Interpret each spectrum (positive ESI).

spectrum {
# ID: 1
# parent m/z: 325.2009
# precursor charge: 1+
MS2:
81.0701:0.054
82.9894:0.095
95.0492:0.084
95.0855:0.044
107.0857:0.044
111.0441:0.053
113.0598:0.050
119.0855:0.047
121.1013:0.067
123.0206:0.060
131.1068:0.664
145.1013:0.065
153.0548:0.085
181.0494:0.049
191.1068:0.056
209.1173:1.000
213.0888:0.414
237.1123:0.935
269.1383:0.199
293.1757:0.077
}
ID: C18H29O5+; most likely C18H28O5 as [M+H]+. No structure assigned. Estimated probability 0.90. Retention 10.2 min.
Assigned peaks: 81.0701 C6H9+; 95.0492 C6H7O+; 95.0855 C7H11+; 107.0857 C8H11+; 111.0441 C6H7O2+; 113.0598 C6H9O2+; 119.0855 C9H11+; 121.1013 C9H13+; 131.1068 C7H15O2+; 145.1013 C11H13+; 153.0548 C8H9O3+; 181.0494 C9H9O4+; 191.1068 C12H15O2+; 209.1173 C12H17O3+; 237.1123 C13H17O4+ (C5H12O lost); 269.1383 C14H21O5+ (C4H8 lost); 293.1757 C17H25O4+ (CH4O lost)

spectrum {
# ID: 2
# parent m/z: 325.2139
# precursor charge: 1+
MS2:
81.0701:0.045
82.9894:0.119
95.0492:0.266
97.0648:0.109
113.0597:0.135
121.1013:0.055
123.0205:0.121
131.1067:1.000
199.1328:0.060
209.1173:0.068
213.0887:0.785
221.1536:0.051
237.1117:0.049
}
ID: Tentative composition C15H34O5P+. A better scan would help confirm this. Estimated probability 0.77. Retention 10.1 min.
Assigned peaks: 81.0701 C6H9+; 82.9894 H4O3P+; 95.0492 C6H7O+; 97.0648 C6H9O+; 113.0597 C6H9O2+; 121.1013 C9H13+; 123.0205 C3H8O3P+; 131.1067 C7H15O2+; 213.0887 C7H18O5P+; 221.1536 C14H21O2+

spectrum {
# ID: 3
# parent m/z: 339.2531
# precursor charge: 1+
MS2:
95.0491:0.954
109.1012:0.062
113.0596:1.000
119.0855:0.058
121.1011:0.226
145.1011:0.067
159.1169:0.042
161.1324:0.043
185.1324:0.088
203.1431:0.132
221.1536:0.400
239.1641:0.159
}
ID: C20H35O4+; most likely C20H34O4 as [M+H]+. No structure assigned. Estimated probability 0.88. Retention 10.2 min.
Assigned peaks: 95.0491 C6H7O+; 109.1012 C8H13+; 113.0596 C6H9O2+; 119.0855 C9H11+; 121.1011 C9H13+; 145.1011 C11H13+; 159.1169 C12H15+; 161.1324 C12H17+; 185.1324 C14H17+; 221.1536 C14H21O2+; 239.1641 C14H23O3+

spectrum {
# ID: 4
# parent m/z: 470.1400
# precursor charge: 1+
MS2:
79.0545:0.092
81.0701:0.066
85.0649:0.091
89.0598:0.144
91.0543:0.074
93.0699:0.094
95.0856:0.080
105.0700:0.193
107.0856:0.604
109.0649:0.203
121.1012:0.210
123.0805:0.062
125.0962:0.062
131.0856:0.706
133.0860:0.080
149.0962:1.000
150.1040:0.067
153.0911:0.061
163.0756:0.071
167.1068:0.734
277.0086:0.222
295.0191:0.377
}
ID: Ranked ion formulas (unconfirmed): C28H21FNO5+ (100% of fragment height). Assuming C28H21FNO5+: fragment formulas: 163.0756 C10H11O2+, 149.0962 C10H13O+, 131.0856 C10H11+, 123.0805 C8H11O+, 109.0649 C7H9O+, 107.0856 C8H11+, 105.0700 C8H9+, 95.0856 C7H11+, 93.0699 C7H9+, 91.0543 C7H7+, 85.0649 C5H9O+, 81.0701 C6H9+. Retention 10.1 min.

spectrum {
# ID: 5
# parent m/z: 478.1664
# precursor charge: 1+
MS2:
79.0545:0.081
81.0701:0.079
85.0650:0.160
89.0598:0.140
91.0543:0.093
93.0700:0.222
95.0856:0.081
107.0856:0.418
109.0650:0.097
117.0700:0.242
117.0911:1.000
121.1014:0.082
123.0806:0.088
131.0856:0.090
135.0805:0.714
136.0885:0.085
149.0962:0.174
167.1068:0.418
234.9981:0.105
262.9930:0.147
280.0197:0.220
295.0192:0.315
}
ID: Low-mass fragments fit 167.1068 C10H15O2+, 149.0962 C10H13O+, 135.0805 C9H11O+, 131.0856 C10H11+, 123.0806 C8H11O+, 121.1014 C9H13+, 117.0911 C6H13O2+, 117.0700 C9H9+, 109.0650 C7H9O+, 107.0856 C8H11+, 95.0856 C7H11+, 93.0700 C7H9+, 91.0543 C7H7+, 89.0598 C4H9O2+, 85.0650 C5H9O+, 81.0701 C6H9+, 79.0545 C6H7+. Retention 10.2 min.

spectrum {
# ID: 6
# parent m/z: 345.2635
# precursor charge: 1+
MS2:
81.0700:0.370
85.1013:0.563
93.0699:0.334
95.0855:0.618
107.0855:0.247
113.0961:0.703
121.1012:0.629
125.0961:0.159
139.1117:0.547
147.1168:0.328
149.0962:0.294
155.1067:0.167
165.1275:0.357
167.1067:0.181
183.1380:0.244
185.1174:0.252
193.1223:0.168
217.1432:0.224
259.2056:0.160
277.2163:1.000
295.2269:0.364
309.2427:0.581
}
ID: Tentatively the lipid FA 18:1;O3 methyl ester (C19H36O5, [M+H]+). Estimated probability 0.54. Retention 10.2 min.
Assigned peaks: 81.0700 C6H9+; 85.1013 C6H13+; 93.0699 C7H9+; 95.0855 C7H11+; 107.0855 C8H11+; 113.0961 C7H13O+; 121.1012 C9H13+; 125.0961 C8H13O+; 139.1117 C9H15O+; 147.1168 C11H15+; 149.0962 C10H13O+; 155.1067 C9H15O2+; 165.1275 C11H17O+; 167.1067 C10H15O2+; 183.1380 C11H19O2+; 185.1174 C10H17O3+; 217.1432 C11H21O4+; 259.2056 C18H27O+ (CH10O4 lost); 277.2163 C18H29O2+ (CH8O3 lost); 295.2269 C18H31O3+ (CH6O2 lost); 309.2427 C19H33O3+ (2 H2O lost)

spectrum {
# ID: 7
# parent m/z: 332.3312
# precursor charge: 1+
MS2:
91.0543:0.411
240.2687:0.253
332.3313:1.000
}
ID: Benzyl-dimethyl-tetradecylammonium, CCCCCCCCCCCCCC[N+](C)(C)Cc1ccccc1 or a close isomer (C23H42N, [M]+). Likely class: Benzene and substituted derivatives. Estimated probability 0.97. Retention 10.1 min.
Chance of each structure for C23H42N [M]+: Benzyl-dimethyl-tetradecylammonium, CCCCCCCCCCCCCC[N+](C)(C)Cc1ccccc1, p=0.97; not listed, p=0.03
Assigned peaks: 91.0543 C7H7+; 240.2687 C16H34N+ (C7H8 lost); 332.3313 C23H42N+ (precursor)

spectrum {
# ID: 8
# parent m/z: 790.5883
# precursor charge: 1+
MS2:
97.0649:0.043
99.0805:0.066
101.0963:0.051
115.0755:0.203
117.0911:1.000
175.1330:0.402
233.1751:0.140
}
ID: Likely CC(O)COC(C)COC(C)COC(C)COC(C)COC(C)COC(C)COC(C)COC(C)COC(C)COC(C)COC(C)COC(C)CO (C39H80O14, [M+NH4]+). Estimated probability 0.76. Retention 10.2 min.
Chance of each structure for C39H80O14 [M+NH4]+: CC(O)COC(C)COC(C)COC(C)COC(C)COC(C)COC(C)COC(C)COC(C)COC(C)COC(C)COC(C)COC(C)CO, p=0.76; not listed, p=0.24
Assigned peaks: 97.0649 C6H9O+; 99.0805 C6H11O+; 101.0963 C6H13O+; 115.0755 C6H11O2+; 117.0911 C6H13O2+; 175.1330 C9H19O3+; 233.1751 C12H25O4+

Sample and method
Source given for the study: environmental samples
MS platform: Q Exactive
Preparation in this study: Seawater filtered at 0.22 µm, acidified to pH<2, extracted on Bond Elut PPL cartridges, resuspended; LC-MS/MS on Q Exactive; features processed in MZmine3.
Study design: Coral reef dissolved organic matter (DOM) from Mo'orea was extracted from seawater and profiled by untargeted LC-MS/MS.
Material: seawater DOM (PPL extract)
Method: Q Exactive LC-MS/MS, PPL extract
Setting: coral reef, Mo'orea
Dataset: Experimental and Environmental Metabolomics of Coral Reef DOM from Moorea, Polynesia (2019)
